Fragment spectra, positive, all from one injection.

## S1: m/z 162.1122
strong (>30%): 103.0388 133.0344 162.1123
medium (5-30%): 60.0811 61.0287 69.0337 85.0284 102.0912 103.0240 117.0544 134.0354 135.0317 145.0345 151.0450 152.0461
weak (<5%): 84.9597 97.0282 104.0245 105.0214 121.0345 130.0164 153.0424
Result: Composition C7H16NO3+; not identified further. Observed at 0.3 min.

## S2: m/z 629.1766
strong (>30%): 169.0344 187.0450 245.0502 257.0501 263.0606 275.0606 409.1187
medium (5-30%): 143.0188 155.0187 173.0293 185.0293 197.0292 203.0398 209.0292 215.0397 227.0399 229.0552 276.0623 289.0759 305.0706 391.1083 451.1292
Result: Mass differences fit C12H20O10 to 305.0706. Formula candidates: C31H34O12P+ (score 0.09, explains 100%); C21H33N4O18+ (score 0.08, explains 100%). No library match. Observed at 0.4 min.

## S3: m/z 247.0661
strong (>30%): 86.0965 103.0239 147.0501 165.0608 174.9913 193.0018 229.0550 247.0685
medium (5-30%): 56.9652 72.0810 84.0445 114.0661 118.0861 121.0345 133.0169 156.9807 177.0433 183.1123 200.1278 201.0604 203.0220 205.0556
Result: Mass differences fit H2O to 229.0550. Fragments with one fitting formula: 114.0661 C4H8N3O+. No formula scored well. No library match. Observed at 0.4 min.

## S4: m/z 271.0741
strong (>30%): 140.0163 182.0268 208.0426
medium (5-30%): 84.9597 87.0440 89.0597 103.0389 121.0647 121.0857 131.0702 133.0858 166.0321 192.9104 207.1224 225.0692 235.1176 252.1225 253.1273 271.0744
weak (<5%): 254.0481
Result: [M+H]+ of C11H14N2O4S, probably 3-(Cystein-S-yl)paracetamol, CC(=O)Nc1ccc(O)c(SCC(N)C(=O)O)c1. Estimated probability 0.72. Observed at 0.4 min.
Peak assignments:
87.0440: C4H7O2+ loss of C7H8N2O2S
89.0597: C4H9O2+ loss of C7H6N2O2S
103.0389: C4H7O3+ loss of C7H8N2OS
121.0647: C8H9O+ loss of C3H6N2O3S
131.0702: C6H11O3+ loss of C5H4N2OS
140.0163: C6H6NOS+ loss of C5H9NO3
166.0321: C8H8NOS+ loss of C3H7NO3
182.0268: C8H8NO2S+ (piece *Sc1cc(NC(C)=O)ccc1O)
208.0426: C10H10NO2S+ loss of CH5NO2
225.0692: C10H13N2O2S+ loss of CH2O2
254.0481: C11H12NO4S+ loss of NH3
271.0744: precursor
Ranked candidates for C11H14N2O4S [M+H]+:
3-(Cystein-S-yl)paracetamol, CC(=O)Nc1ccc(O)c(SCC(N)C(=O)O)c1 72%
not listed 28%

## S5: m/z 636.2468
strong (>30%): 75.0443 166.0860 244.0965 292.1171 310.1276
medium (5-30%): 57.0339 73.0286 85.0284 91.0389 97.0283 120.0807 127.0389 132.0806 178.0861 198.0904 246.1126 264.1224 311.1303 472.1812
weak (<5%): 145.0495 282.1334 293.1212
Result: Ion C27H42NO16+, likely [M+H]+ of C27H41NO16; structure open. Likely class: Organooxygen compounds. Estimated probability 0.87. Observed at 0.5 min.
Peak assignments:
57.0339: C3H5O+
73.0286: C3H5O2+
75.0443: C3H7O2+
85.0284: C4H5O2+
91.0389: C3H7O3+
97.0283: C5H5O2+
120.0807: C8H10N+
127.0389: C6H7O3+
132.0806: C9H10N+
145.0495: C6H9O4+
166.0860: C9H12NO2+
178.0861: C10H12NO2+
198.0904: C13H12NO+
244.0965: C14H14NO3+
246.1126: C14H16NO3+
264.1224: C14H18NO4+
282.1334: C14H20NO5+
292.1171: C15H18NO5+
310.1276: C15H20NO6+
472.1812: C21H30NO11+ loss of C6H12O5

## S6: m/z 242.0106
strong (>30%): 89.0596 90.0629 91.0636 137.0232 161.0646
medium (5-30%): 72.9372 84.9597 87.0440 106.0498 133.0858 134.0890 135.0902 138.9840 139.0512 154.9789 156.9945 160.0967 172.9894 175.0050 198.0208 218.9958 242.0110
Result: Probably not a sample metabolite as such: iron adduct ion, FeC8H12NO4+. Estimated probability 0.78. Observed at 0.6 min.

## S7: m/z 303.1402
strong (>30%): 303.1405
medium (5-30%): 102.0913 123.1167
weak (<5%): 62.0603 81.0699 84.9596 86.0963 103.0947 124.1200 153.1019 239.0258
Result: Best ion formula, uncertain: C12H24NaO7+. Another ion of the same compound would help confirm this. Observed at 0.7 min.

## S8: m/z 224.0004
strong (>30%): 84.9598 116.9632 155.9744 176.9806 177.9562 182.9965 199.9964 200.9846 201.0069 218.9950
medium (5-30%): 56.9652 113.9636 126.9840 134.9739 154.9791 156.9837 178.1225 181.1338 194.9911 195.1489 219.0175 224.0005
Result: Likely inorganic or metal-containing ion. Estimated probability 0.80. Observed at 1.5 min.

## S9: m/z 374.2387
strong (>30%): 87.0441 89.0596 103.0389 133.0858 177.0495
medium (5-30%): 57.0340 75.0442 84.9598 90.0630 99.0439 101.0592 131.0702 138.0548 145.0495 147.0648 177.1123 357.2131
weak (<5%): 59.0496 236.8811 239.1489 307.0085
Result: Ion C15H36NO9+, likely [M+NH4]+ of C15H32O9; structure open. This scan alone may not settle the call. Estimated probability 0.85. Observed at 1.7 min.
Peak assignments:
57.0340: C3H5O+
59.0496: C3H7O+
75.0442: C3H7O2+
87.0441: C4H7O2+
89.0596: C4H9O2+
99.0439: C5H7O2+
101.0592: C5H9O2+
103.0389: C4H7O3+
131.0702: C6H11O3+
145.0495: C6H9O4+
147.0648: C6H11O4+
177.1123: C8H17O4+ loss of C7H19NO5
239.1489: C10H23O6+ loss of C5H13NO3
357.2131: C15H33O9+ loss of NH3

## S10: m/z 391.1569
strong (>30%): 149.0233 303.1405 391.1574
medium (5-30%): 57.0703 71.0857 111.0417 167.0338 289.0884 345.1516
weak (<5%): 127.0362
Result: Mass differences fit CH2O2 to 345.1516. Fragments with one fitting formula: 71.0857 C5H11+, 57.0703 C4H9+. Formula candidates: C15H28NaO10+ (score 0.18, explains 90%). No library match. Observed at 1.8 min.

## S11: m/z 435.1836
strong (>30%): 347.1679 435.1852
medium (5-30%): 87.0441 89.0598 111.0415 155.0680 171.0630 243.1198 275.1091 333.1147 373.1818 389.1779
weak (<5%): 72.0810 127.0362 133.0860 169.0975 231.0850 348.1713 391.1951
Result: Best ion formula, uncertain: C17H32NaO11+. Another ion of the same compound would help confirm this. Estimated probability 0.88. Observed at 2.3 min.
Peak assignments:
87.0441: C4H7O2+
89.0598: C4H9O2+
111.0415: C4H8NaO2+
127.0362: C4H8NaO3+
155.0680: C6H12NaO3+
171.0630: C6H12NaO4+
243.1198: C10H20NaO5+ loss of C7H12O6
275.1091: C10H20NaO7+ loss of C7H12O4
333.1147: C12H22NaO9+ loss of C5H10O2
347.1679: C14H28NaO8+ loss of C3H4O3
373.1818: C16H30NaO8+ loss of CH2O3
389.1779: C16H30NaO9+ loss of CH2O2
391.1951: C16H32NaO9+ loss of CO2
435.1852: precursor

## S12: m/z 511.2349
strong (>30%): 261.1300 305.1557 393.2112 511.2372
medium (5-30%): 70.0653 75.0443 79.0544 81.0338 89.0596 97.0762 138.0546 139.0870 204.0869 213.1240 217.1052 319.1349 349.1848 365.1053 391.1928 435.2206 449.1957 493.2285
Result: Fragments with one fitting formula: 139.0870 C7H11N2O+, 97.0762 C5H9N2+, 89.0596 C4H9O2+, 81.0338 C5H5O+, 79.0544 C6H7+, 75.0443 C3H7O2+, 70.0653 C4H8N+. No formula scored well. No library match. Observed at 2.5 min.

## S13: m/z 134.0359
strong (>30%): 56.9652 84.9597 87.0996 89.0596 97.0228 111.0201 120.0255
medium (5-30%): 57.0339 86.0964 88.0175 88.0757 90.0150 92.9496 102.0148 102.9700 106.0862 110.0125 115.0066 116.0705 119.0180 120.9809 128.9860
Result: Probably not a sample metabolite as such: calcium adduct ion, CaC2H10N2O2+. Estimated probability 0.78. Observed at 2.8 min.

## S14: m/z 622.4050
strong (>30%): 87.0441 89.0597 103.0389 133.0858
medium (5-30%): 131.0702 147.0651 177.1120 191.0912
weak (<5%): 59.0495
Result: Fragments with one fitting formula: 131.0702 C6H11O3+, 103.0389 C4H7O3+, 89.0597 C4H9O2+, 87.0441 C4H7O2+. Formula candidates: C33H56N3O8+ (score 0.26, explains 98%); C31H61NO9P+ (score 0.14, explains 98%). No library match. Observed at 3.0 min.

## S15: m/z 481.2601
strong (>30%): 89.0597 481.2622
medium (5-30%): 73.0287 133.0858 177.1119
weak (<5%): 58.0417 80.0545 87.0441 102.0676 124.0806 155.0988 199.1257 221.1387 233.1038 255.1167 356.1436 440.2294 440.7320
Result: Tentatively decaethylene glycol, OCCOCCOCCOCCOCCOCCOCCOCCOCCOCCO (C20H42O11, [M+Na]+). Estimated probability 0.64. Observed at 3.1 min.
Peak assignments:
73.0287: C3H5O2+
87.0441: C4H7O2+
89.0597: C4H9O2+
177.1119: C8H17O4+
221.1387: C10H21O5+
481.2622: precursor
Ranked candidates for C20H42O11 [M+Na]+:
decaethylene glycol, OCCOCCOCCOCCOCCOCCOCCOCCOCCOCCO 64%
not listed 36%

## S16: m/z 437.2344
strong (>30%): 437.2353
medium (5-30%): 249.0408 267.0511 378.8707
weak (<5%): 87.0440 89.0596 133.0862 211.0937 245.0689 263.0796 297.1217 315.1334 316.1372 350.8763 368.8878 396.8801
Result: Best ion formula, uncertain: C18H38NaO10+. Observed at 3.2 min.

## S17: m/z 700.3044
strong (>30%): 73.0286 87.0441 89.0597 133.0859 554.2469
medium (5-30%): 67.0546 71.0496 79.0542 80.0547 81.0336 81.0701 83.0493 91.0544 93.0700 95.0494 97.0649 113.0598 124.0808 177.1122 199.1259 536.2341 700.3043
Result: Mass differences fit C6H10O4 to 554.2469. Fragments with one fitting formula: 113.0598 C6H9O2+, 97.0649 C6H9O+, 95.0494 C6H7O+, 93.0700 C7H9+, 91.0544 C7H7+, 89.0597 C4H9O2+, 87.0441 C4H7O2+, 83.0493 C5H7O+, 81.0701 C6H9+, 81.0336 C5H5O+, 79.0542 C6H7+, 73.0286 C3H5O2+, 71.0496 C4H7O+, 67.0546 C5H7+. No formula scored well. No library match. Observed at 4.1 min.

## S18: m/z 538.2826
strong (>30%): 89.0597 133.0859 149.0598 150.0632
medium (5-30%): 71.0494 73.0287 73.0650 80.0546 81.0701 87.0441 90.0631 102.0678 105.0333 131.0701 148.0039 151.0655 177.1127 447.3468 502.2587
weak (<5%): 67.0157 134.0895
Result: Ion C26H45NNaO7S+, likely [M+Na]+ of C26H45NO7S; structure open. Estimated probability 0.89. Observed at 4.1 min.
Peak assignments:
67.0157: C2H4NaO+
71.0494: C4H7O+
73.0287: C3H5O2+
73.0650: C4H9O+
81.0701: C6H9+
87.0441: C4H7O2+
105.0333: C7H5O+
131.0701: C6H11O3+
148.0039: C2H7NNaO3S+
149.0598: C9H9O2+

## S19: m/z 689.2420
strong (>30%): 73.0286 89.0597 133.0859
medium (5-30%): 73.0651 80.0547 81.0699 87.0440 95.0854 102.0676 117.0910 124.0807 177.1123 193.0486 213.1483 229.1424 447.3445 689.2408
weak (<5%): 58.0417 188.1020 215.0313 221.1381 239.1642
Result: Formula candidates: C34H41O15+ (score 0.84, explains 82%). Top candidate: [M+H]+ of C34H40O15. Under C34H41O15+: fragments: 239.1642 C14H23O3+, 229.1424 C12H21O4+, 221.1381 C10H21O5+, 213.1483 C12H21O3+, 193.0486 C10H9O4+, 177.1123 C8H17O4+, 117.0910 C6H13O2+, 95.0854 C7H11+, 89.0597 C4H9O2+, 87.0440 C4H7O2+, 81.0699 C6H9+, 73.0651 C4H9O+, 73.0286 C3H5O2+. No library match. Observed at 4.7 min.

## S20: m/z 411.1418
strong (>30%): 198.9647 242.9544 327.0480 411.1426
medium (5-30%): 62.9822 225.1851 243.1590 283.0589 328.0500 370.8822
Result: Formula candidates: C16H28O10P+ (score 0.24, explains 73%). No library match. Observed at 4.8 min.

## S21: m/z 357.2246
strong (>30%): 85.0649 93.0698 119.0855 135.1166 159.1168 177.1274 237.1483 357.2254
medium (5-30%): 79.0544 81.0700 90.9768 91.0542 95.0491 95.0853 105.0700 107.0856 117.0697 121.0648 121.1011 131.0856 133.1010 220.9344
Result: Best ion formula, uncertain: C17H34NaO6+. Another ion of the same compound would help confirm this. Estimated probability 0.88. Observed at 4.8 min.
Peak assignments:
79.0544: C6H7+
81.0700: C6H9+
85.0649: C5H9O+
91.0542: C7H7+
93.0698: C7H9+
95.0491: C6H7O+
95.0853: C7H11+
105.0700: C8H9+
107.0856: C8H11+
117.0697: C9H9+
119.0855: C9H11+
121.0648: C8H9O+
121.1011: C9H13+
131.0856: C10H11+
135.1166: C10H15+
159.1168: C12H15+ loss of C5H19NaO6
177.1274: C12H17O+ loss of C5H17NaO5
237.1483: C14H21O3+ loss of C3H13NaO3
357.2254: precursor

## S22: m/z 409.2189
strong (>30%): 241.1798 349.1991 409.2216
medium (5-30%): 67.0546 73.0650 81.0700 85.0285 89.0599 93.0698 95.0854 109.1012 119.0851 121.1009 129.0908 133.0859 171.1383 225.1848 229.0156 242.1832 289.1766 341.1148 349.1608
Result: Best ion formula, uncertain: C20H34NaO7+. Estimated probability 0.78. Observed at 5.0 min.
Peak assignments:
67.0546: C5H7+
73.0650: C4H9O+
81.0700: C6H9+
85.0285: C4H5O2+
89.0599: C4H9O2+
93.0698: C7H9+
95.0854: C7H11+
109.1012: C8H13+
119.0851: C9H11+
121.1009: C9H13+
129.0908: C7H13O2+
171.1383: C10H19O2+
225.1848: C14H25O2+ loss of C6H9NaO5
241.1798: C14H25O3+ loss of C6H9NaO4
289.1766: C16H26NaO3+ loss of C4H8O4
349.1608: C17H26NaO6+ loss of C3H8O
349.1991: C18H30NaO5+ loss of C2H4O2
409.2216: precursor

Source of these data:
Source: Homo sapiens
Mass spectrometer: Q Exactive
Study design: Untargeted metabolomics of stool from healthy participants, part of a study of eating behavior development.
This injection: material: stool; method: C18 RP-UHPLC, Q Exactive, positive mode; clinical group: healthy; extract: ethanol-water (9:1)
Study: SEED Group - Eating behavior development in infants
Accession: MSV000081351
